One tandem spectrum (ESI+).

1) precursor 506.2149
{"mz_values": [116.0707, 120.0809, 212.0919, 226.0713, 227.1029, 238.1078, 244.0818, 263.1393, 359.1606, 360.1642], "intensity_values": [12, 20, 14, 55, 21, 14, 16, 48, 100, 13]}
Probably not a sample metabolite as such: calcium adduct ion, CaC18H39N2O10Na+. RT 3.3 min.

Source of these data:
Organism: Streptomyces mirabilis
Acquired on: Q Exactive
This injection: method: C18 reverse phase, positive mode, Q Exactive; medium: R2A; extract: methanol-water (1:1); strain: Streptomyces mirabilis; material: culture supernatant
Dataset: Populus trees 153 microbial isolates
Keywords: Populus tree, Plant-microbiome
